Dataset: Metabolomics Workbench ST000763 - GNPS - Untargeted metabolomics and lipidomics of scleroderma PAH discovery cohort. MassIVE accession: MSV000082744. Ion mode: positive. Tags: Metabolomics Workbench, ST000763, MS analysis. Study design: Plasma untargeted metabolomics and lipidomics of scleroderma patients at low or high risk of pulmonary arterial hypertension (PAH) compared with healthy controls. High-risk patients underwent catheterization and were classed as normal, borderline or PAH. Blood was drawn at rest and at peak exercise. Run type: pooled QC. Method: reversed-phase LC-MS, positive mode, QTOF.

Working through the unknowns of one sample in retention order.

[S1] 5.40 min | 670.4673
strong (>30%): 653.4415 [C40H61O7+ (loss of NH3)] 670.4683 [C40H64NO7+ precursor]
medium (5-30%): 119.0860 [C9H11+] 519.3689 [C31H51O6+ (loss of C9H13NO)] 533.3783
weak (<5%): 385.2956 413.3280 515.3697
Which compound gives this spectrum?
Ion C40H64NO7+, likely [M+NH4]+ of C40H60O7; structure open. Estimated probability 0.79.
Possible structures for C40H60O7 [M+NH4]+ (probability): CCCCCCCCCCCCCCCCCC(=O)OCC(O)C1OC(c2ccc(C)cc2)OC2COC(c3ccc(C)cc3)OC21 (0.30); CCCCCCCCCCCCCCCCCC(=O)OCC(O)C1OC(c2ccc(C)c(C)c2)OC2COC(c3ccccc3)OC21 (in silico) (0.03); CCCCCCCCCCCCCCCC(=O)OCC(O)C1OC(c2ccc(CC)cc2)OC2COC(c3ccc(CC)cc3)OC21 (in silico) (0.03); none of these (0.64)

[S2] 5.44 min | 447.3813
strong (>30%): 149.0235 429.3760 [C29H49O2+ (loss of H2O)]
medium (5-30%): 57.0728 71.0879 85.1023 [C6H13+] 141.1652 [C10H21+] 165.0918 [C10H13O2+] 205.1254 289.1834 307.1877 447.3850 [C29H51O3+ precursor]
weak (<5%): 99.1165 [C7H15+] 149.0957 [C10H13O+] 163.1089 167.0370 191.1095 411.3638 430.3720
What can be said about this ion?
[M+H]+ of C29H50O3; a weak lead is Tocopherylquinone, CC1=C(C)C(=O)C(CCC(C)(O)CCCC(C)CCCC(C)CCCC(C)C)=C(C)C1=O or something close to it. Likely class: Prenol lipids. Estimated probability 0.56.
Possible structures for C29H50O3 [M+H]+ (probability): Tocopherylquinone, CC1=C(C)C(=O)C(CCC(C)(O)CCCC(C)CCCC(C)CCCC(C)C)=C(C)C1=O (0.56); Cc1c(O)c(C)c2c(c1CO)OC(C)(CCCC(C)CCCC(C)CCCC(C)C)CC2 (0.08); Cc1c(C)c2c(c(C)c1O)CCC(C)(CCCC(C)CCCC(C)CCCC(C)(C)O)O2 (0.07); 13-hydroxy-alpha-tocopherol, Cc1c(C)c2c(c(C)c1O)CCC(C)(CCCC(C)CCCC(C)CCCC(C)CO)O2 (0.03); none of these (0.26)

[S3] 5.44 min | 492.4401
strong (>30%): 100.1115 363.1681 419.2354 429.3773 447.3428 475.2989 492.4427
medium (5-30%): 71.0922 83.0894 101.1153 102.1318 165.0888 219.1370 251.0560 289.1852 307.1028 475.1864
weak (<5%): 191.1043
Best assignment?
Best ion formula, uncertain: C31H58NO3+. A better scan would help confirm this.

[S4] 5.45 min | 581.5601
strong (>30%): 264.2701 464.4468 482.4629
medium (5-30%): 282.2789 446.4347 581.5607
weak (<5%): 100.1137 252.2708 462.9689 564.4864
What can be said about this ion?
Ranked ion formulas (unconfirmed): C36H73N2O3+ (71% of fragment height). The first would be C36H72N2O3 as [M+H]+. Under C36H73N2O3+: assigned ions: 464.4468 C30H58NO2+, 282.2789 C18H36NO+, 264.2701 C18H34N+, 252.2708 C17H34N+. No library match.

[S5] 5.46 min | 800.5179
strong (>30%): 184.0729 617.4483 741.4444 [C41H67NaO8P+ (loss of C3H9N)] 742.5385
medium (5-30%): 179.1107 600.5132 701.5573 741.4867
weak (<5%): 185.0802 219.1723 [C13H24NaO+] 318.1778 502.3368 695.5617 743.4714 744.4549 770.5111 [C43H74NNaO7P+ (loss of CH2O)]
Best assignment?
Best ion formula, uncertain: C44H76NNaO8P+. Likely class: Glycerophospholipids. Estimated probability 0.77.

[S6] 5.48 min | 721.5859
strong (>30%): 184.0732 [C5H15NO4P+] 721.5831 [C39H82N2O7P+ precursor]
weak (<5%): 622.3260 719.2783
Best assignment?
A weak lead: SM 34:0;O3, C39H81N2O7P, [M+H]+. Estimated probability 0.59.

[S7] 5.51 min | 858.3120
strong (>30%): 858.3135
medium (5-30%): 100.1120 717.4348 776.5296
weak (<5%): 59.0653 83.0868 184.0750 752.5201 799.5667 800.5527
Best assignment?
Fragments with one fitting formula: 100.1120 C6H14N+, 83.0868 C6H11+. Formula: undetermined. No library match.

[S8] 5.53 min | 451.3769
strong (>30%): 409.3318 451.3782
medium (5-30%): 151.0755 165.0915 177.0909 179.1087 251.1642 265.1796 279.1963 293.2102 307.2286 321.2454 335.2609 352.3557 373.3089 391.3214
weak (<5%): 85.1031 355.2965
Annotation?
Losses from the precursor: C3H6 to 409.3318. Formula: undetermined. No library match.
